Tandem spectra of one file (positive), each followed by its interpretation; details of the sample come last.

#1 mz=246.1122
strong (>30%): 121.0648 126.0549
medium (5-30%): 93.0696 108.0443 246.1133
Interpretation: Ion formula probably C14H16NO3+. (p = 0.83). Retention time: 0.8 min.
Fragment ions: 246.1133: C14H16NO3+ precursor; 126.0549: C6H8NO2+; 121.0648: C8H9O+; 108.0443: C6H6NO+; 93.0696: C7H9+

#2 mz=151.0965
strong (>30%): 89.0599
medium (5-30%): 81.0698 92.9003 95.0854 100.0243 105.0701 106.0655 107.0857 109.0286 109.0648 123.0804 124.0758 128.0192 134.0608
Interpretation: [M+H]+ of C6H14O4, probably Triethylene glycol, OCCOCCOCCO. Likely class: Organooxygen compounds. A better scan would help confirm this. (p = 0.76). Retention time: 3.2 min.
Fragment ions: 89.0599: C4H9O2+
Structure candidates for C6H14O4 [M+H]+, most likely first: 0.76 Triethylene glycol, OCCOCCOCCO; 0.24 none of these

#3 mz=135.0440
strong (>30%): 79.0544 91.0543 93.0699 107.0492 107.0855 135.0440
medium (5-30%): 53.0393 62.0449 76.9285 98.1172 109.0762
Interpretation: Ion formula C8H7O2+; adduct and structure open. (p = 1.00). Retention time: 5.0 min.
Fragment ions: 135.0440: C8H7O2+ precursor; 107.0492: C7H7O+; 91.0543: C7H7+; 79.0544: C6H7+; 53.0393: C4H5+

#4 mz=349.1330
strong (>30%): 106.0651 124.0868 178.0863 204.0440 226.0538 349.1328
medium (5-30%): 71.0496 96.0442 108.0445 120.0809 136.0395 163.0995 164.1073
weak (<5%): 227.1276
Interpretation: [M+H]+ of C16H20N4O3S; a weak lead is Cc1cc(C)nc(NS(=O)(=O)c2ccc(NC(=O)C(C)C)cc2)n1 or something close to it. Likely class: Benzene and substituted derivatives. (p = 0.51). Retention time: 3.5 min.
Fragment ions: 349.1328: C16H21N4O3S+ precursor; 226.0538: C10H12NO3S+; 178.0863: C10H12NO2+; 164.1073: C10H14NO+; 136.0395: C7H6NO2+; 124.0868: C6H10N3+; 120.0809: C8H10N+; 108.0445: C6H6NO+; 106.0651: C7H8N+; 96.0442: C5H6NO+; 71.0496: C4H7O+

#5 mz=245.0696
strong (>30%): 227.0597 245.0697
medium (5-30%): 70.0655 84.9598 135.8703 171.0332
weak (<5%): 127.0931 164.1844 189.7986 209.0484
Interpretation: Likely metal adduct ion. (p = 0.92). Retention time: 3.2 min.

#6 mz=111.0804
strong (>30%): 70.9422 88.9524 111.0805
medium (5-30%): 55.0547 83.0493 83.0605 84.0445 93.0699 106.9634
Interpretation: Ion formula probably C7H11O+. Retention time: 2.4 min.

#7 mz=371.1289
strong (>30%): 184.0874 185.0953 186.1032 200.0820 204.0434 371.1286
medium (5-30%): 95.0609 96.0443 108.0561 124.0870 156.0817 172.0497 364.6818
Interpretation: Small ions: 124.0870 C6H10N3+, 96.0443 C5H6NO+, 95.0609 C5H7N2+. Retention time: 4.5 min.

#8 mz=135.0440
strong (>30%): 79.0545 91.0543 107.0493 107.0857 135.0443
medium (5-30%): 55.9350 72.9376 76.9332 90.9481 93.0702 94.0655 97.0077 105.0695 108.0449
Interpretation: Ion formula C8H7O2+; adduct and structure open. Retention time: 1.8 min.

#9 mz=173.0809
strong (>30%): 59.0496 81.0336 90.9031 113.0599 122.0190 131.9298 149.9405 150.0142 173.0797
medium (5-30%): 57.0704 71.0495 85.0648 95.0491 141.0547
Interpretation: Ion formula probably C8H13O4+. Some main peaks are unassigned, so the spectrum may be mixed. Retention time: 4.6 min.

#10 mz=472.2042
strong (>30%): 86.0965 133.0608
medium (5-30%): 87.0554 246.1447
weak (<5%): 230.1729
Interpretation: Ion formula probably C19H30N5O9+. (p = 0.61). Retention time: 1.1 min.
Fragment ions: 246.1447: C10H20N3O4+; 133.0608: C4H9N2O3+; 87.0554: C3H7N2O+; 86.0965: C5H12N+
Structure candidates for C19H29N5O9 [M+H]+, most likely first: 0.15 CC(C)CC(NC(=O)C(CC(=O)O)NC(=O)C1CCC(=O)N1)C(=O)NC(CC(N)=O)C(=O)O (in silico); 0.85 none of these

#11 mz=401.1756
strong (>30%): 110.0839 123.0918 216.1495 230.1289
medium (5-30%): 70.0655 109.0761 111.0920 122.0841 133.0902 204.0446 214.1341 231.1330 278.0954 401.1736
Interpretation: Small ions: 123.0918 C7H11N2+, 111.0920 C6H11N2+, 109.0761 C6H9N2+, 70.0655 C4H8N+. Retention time: 2.6 min.

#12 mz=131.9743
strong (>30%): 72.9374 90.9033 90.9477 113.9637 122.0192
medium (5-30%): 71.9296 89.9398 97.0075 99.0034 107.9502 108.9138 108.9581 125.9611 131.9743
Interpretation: Likely inorganic or metal-containing ion. (p = 0.80). Retention time: 3.7 min.

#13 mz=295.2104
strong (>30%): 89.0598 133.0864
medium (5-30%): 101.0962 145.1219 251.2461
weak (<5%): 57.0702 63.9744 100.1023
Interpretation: [M+H]+ of C14H30O6; best candidate, uncertain: 2-[2-[2-[2-(2-butoxyethoxy)ethoxy]ethoxy]ethoxy]ethanol, CCCCOCCOCCOCCOCCOCCO. Likely class: Organooxygen compounds. (p = 0.68). Retention time: 3.6 min.
Fragment ions: 145.1219: C8H17O2+; 133.0864: C6H13O3+; 101.0962: C6H13O+; 89.0598: C4H9O2+; 57.0702: C4H9+
Structure candidates for C14H30O6 [M+H]+, most likely first: 0.68 2-[2-[2-[2-(2-butoxyethoxy)ethoxy]ethoxy]ethoxy]ethanol, CCCCOCCOCCOCCOCCOCCO; 0.32 none of these

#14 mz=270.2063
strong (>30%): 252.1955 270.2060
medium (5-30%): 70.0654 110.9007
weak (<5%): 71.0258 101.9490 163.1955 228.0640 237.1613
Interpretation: Ion formula probably C15H28NO3+. (p = 0.88). Retention time: 4.8 min.
Fragment ions: 270.2060: C15H28NO3+ precursor; 252.1955: C15H26NO2+; 70.0654: C4H8N+

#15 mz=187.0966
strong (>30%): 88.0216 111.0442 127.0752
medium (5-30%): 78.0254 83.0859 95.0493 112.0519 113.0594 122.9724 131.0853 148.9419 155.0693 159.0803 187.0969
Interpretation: Ion formula C9H15O4+; adduct and structure open. This ion alone may not settle the call. (p = 0.95). Retention time: 4.8 min.
Fragment ions: 187.0969: C9H15O4+ precursor; 127.0752: C7H11O2+; 113.0594: C6H9O2+; 111.0442: C6H7O2+; 95.0493: C6H7O+; 83.0859: C6H11+

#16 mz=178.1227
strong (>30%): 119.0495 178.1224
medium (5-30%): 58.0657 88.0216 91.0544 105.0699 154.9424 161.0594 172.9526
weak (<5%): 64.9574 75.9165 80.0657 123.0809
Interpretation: Ion formula probably C11H16NO+. (p = 0.89). Retention time: 2.3 min.
Fragment ions: 178.1224: C11H16NO+ precursor; 123.0809: C8H11O+; 119.0495: C8H7O+; 105.0699: C8H9+; 91.0544: C7H7+; 58.0657: C3H8N+
Structure candidates for C11H16NO [M]+, most likely first: 0.10 trimethyl(phenacyl)azanium, C[N+](C)(C)CC(=O)c1ccccc1; 0.08 (2-formylphenyl)methyl-trimethylazanium, C[N+](C)(C)Cc1ccccc1C=O; 0.08 [(E)-2-(4-hydroxyphenyl)ethenyl]-trimethylazanium, C[N+](C)(C)C=Cc1ccc(O)cc1; 0.04 trimethyl-(4-methylbenzoyl)azanium, Cc1ccc(C(=O)[N+](C)(C)C)cc1; 0.70 none of these

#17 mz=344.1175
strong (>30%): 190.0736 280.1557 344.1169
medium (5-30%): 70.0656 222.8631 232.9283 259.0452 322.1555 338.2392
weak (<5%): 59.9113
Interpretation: Small ions: 70.0656 C4H8N+. Retention time: 0.8 min.

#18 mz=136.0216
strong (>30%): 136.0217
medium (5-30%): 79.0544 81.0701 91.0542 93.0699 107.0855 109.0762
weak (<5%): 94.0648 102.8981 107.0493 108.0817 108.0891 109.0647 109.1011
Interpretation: Ion formula probably C7H6NS+. This spectrum alone may not be enough to confirm it. Retention time: 3.5 min.

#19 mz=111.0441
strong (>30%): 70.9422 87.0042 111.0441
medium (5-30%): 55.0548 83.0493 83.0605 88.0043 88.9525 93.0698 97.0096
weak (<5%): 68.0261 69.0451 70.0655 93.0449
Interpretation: Ion C6H7O2+, likely [M+H]+ of C6H6O2; structure open. Retention time: 4.2 min.

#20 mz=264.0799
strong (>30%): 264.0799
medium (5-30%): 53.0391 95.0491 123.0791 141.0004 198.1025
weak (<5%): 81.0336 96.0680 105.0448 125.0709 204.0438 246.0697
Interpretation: [M+H]+ of C12H13N3O2S, probably N-(4,6-dimethylpyrimidin-2-yl)benzenesulfonamide, Cc1cc(C)nc(NS(=O)(=O)c2ccccc2)n1. Likely class: Benzene and substituted derivatives. (p = 0.76). Retention time: 3.3 min.
Fragment ions: 264.0799: C12H14N3O2S+ precursor; 246.0697: C12H12N3OS+; 198.1025: C12H12N3+; 141.0004: C6H5O2S+; 125.0709: C6H9N2O+; 123.0791: C6H9N3+•; 105.0448: C6H5N2+; 95.0491: C6H7O+; 81.0336: C5H5O+; 53.0391: C4H5+
Structure candidates for C12H13N3O2S [M+H]+, most likely first: 0.76 N-(4,6-dimethylpyrimidin-2-yl)benzenesulfonamide, Cc1cc(C)nc(NS(=O)(=O)c2ccccc2)n1; 0.24 none of these

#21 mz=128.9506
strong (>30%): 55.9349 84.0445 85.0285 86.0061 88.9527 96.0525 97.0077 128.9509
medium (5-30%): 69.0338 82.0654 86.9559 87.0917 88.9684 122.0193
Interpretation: Likely inorganic or metal-containing ion. A better scan would help confirm this. (p = 0.78). Retention time: 5.0 min.

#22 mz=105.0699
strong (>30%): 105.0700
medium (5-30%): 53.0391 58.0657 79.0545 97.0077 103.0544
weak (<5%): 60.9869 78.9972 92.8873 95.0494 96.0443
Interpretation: Ion formula C8H9+; adduct and structure open. Retention time: 0.7 min.

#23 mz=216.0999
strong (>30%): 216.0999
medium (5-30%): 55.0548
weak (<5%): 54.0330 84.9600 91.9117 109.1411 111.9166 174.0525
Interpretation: Losses from the precursor: C3H6 to 174.0525. Small ions: 55.0548 C4H7+. Retention time: 4.3 min.

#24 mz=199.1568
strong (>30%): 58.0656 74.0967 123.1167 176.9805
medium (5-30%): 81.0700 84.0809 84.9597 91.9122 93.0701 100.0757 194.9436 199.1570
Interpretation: Small ions: 123.1167 C9H15+, 100.0757 C5H10NO+, 84.0809 C5H10N+, 74.0967 C4H12N+, 58.0656 C3H8N+. Retention time: 2.1 min.

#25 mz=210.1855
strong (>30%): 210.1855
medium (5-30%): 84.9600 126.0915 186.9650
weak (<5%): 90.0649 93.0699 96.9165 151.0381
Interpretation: Ion formula C13H24NO+; adduct and structure open. A better scan would help confirm this. Retention time: 4.5 min.

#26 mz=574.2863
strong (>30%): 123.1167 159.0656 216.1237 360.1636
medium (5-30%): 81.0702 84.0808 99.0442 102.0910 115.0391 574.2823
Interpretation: Ion formula probably C27H44NO12+. (p = 0.78). Retention time: 3.7 min.
Fragment ions: 574.2823: C27H44NO12+ precursor; 216.1237: C10H18NO4+; 159.0656: C7H11O4+; 123.1167: C9H15+; 115.0391: C5H7O3+; 102.0910: C5H12NO+; 99.0442: C5H7O2+; 84.0808: C5H10N+; 81.0702: C6H9+

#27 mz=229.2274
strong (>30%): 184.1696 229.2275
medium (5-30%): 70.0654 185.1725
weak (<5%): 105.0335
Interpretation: [M+H]+ of C13H28N2O, probably N-[3-(dimethylamino)propyl]octanamide, CCCCCCCC(=O)NCCCN(C)C. Likely class: Fatty Acyls. (p = 0.76). Retention time: 3.4 min.
Fragment ions: 229.2275: C13H29N2O+ precursor; 184.1696: C11H22NO+; 70.0654: C4H8N+
Structure candidates for C13H28N2O [M+H]+, most likely first: 0.76 N-[3-(dimethylamino)propyl]octanamide, CCCCCCCC(=O)NCCCN(C)C; 0.24 none of these

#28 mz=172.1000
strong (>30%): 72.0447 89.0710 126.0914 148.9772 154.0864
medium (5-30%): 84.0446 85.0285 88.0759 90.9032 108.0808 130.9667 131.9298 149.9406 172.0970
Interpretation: No annotation. Retention time: 1.2 min.

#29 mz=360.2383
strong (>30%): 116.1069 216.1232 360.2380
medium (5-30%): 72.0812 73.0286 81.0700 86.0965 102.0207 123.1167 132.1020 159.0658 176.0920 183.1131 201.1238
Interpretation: Ion formula probably C18H34NO6+. (p = 0.56). Retention time: 2.1 min.
Fragment ions: 360.2380: C18H34NO6+ precursor; 216.1232: C10H18NO4+; 176.0920: C7H14NO4+; 159.0658: C7H11O4+; 132.1020: C6H14NO2+; 123.1167: C9H15+; 116.1069: C6H14NO+; 86.0965: C5H12N+; 81.0700: C6H9+; 73.0286: C3H5O2+; 72.0812: C4H10N+

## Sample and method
Species: Homo sapiens
MS platform: Q Exactive
Extract: 80% methanol
Time: 10:00 h
Material: saliva
Title: SEED - Saliva Dataset
Accession: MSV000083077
